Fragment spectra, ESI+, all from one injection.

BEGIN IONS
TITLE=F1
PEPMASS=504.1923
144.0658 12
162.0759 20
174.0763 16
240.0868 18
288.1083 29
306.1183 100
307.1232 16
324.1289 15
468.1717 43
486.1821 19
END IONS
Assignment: Likely formula C18H33NO15 ([M+H]+, ion C18H34NO15+). It comes off at 12 s.

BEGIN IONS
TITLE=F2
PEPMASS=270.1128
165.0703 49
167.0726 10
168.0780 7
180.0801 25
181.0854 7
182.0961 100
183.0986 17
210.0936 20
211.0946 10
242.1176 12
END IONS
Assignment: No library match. No confident formula. Precursor loses CO to 242.1176. It comes off at 295 s.

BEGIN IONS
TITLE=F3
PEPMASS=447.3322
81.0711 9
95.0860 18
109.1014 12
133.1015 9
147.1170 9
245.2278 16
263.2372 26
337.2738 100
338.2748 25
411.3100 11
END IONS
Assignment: Likely formula C24H46O7 ([M+H]+, ion C24H47O7+). It comes off at 395 s.

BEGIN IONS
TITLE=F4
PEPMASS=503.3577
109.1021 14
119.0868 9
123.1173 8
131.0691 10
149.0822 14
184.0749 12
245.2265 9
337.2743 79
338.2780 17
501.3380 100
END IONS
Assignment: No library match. No confident formula. By mass alone: 123.1173 C9H15+, 109.1021 C8H13+. It comes off at 458 s.

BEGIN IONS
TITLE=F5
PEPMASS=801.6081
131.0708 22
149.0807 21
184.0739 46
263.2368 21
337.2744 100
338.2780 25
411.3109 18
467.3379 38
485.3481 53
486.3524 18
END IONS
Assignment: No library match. No confident formula. By mass alone: 131.0708 C6H11O3+. It comes off at 574 s.

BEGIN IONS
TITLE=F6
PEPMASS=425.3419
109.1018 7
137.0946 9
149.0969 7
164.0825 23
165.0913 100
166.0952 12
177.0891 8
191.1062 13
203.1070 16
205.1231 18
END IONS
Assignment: [M+H]+ of C29H44O2; best candidate, uncertain: alpha-Tocotrienol, CC(C)=CCCC(C)=CCCC(C)=CCCC1(C)CCc2c(C)c(O)c(C)c(C)c2O1. Class: Prenol lipids. It comes off at 625 s.
Peaks: 109.1018 C8H13+; 149.0969 C10H13O+; 165.0913 C10H13O2+; 203.1070 C13H15O2+; 205.1231 C13H17O2+
Chance of each structure for C29H44O2 [M+H]+: alpha-Tocotrienol, CC(C)=CCCC(C)=CCCC(C)=CCCC1(C)CCc2c(C)c(O)c(C)c(C)c2O1, p=57%; C=CC(=C(C)CCC=C(C)CCCC(C)C)C1(C)CCc2c(C)c(O)c(C)c(C)c2O1, p=7%; none of these, p=36%

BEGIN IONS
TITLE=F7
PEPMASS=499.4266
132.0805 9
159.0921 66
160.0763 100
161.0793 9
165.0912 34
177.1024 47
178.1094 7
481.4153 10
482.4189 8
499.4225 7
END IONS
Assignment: Likely N-behenoyl-5-hydroxytryptamide, CCCCCCCCCCCCCCCCCCCCCC(=O)NCCc1c[nH]c2ccc(O)cc12 or a close isomer (C32H54N2O2, [M+H]+). Class: Indoles and derivatives. It comes off at 638 s.
Peaks: 132.0805 C9H10N+; 159.0921 C10H11N2+; 160.0763 C10H10NO+; 165.0912 C10H13O2+; 177.1024 C10H13N2O+; 499.4225 C32H55N2O2+ (precursor)
Chance of each structure for C32H54N2O2 [M+H]+: N-behenoyl-5-hydroxytryptamide, CCCCCCCCCCCCCCCCCCCCCC(=O)NCCc1c[nH]c2ccc(O)cc12, p=75%; none of these, p=25%

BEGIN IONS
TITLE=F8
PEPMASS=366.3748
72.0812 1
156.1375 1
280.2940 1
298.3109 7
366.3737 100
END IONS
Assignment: Likely formula C24H47NO ([M+H]+, ion C24H48NO+). A better scan would help confirm this. It comes off at 643 s.
Peaks: 72.0812 C4H10N+; 298.3109 C19H40NO+ (C5H8 lost); 366.3737 C24H48NO+ (precursor)
Chance of each structure for C24H47NO [M+H]+: CCCCCCCCCCCCCCCCCCC(=O)NC1CCCC1 (in silico), p=12%; amylamine-C19:1, CCCCCCCCC=CCCCCCCCCC(=O)NCCCCC, p=7%; none of these, p=81%

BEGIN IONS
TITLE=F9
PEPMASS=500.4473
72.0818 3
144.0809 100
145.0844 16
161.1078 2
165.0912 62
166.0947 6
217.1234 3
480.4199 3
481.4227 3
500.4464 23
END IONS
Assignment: Ion formula probably C33H58NO2+. It comes off at 654 s.
Peaks: 144.0809 C10H10N+; 165.0912 C10H13O2+

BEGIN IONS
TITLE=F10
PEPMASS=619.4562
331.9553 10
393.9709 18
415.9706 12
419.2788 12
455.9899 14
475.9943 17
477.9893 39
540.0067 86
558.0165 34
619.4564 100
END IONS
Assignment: Ion formula probably C35H64NaO7+. A better scan would help confirm this. Some main peaks are unassigned, so the spectrum may be mixed. It comes off at 660 s.

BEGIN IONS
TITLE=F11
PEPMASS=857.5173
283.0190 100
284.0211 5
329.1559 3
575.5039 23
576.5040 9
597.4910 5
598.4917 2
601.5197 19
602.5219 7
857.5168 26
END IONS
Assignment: Ion formula C43H79NaO13P+; adduct and structure open. It comes off at 674 s.

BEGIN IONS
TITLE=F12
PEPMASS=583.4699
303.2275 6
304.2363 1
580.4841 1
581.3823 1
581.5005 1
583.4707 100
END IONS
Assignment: Ion formula probably C36H64NaO4+. It comes off at 742 s.

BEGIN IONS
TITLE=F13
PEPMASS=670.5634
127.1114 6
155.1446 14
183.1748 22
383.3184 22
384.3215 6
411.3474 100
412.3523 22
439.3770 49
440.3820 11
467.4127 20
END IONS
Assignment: Likely formula C39H72O7 ([M+NH4]+, ion C39H76NO7+). Class: Glycerolipids. It comes off at 785 s.
Peaks: 127.1114 C8H15O+; 155.1446 C10H19O+; 183.1748 C12H23O+; 383.3184 C23H43O4+; 411.3474 C25H47O4+; 467.4127 C29H55O4+

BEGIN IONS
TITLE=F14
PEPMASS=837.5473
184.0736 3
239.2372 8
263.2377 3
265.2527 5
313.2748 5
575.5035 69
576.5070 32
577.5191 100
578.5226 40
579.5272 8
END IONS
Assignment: Ion formula probably C43H82O13P+. It comes off at 792 s.

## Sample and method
Source given for the study: food metagenome
MS platform: maXis
Method: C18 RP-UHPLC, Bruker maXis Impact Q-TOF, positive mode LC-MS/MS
Material: food and beverage
Extract: ethanol
Study: Global Foodomics dataset 3500
Accession: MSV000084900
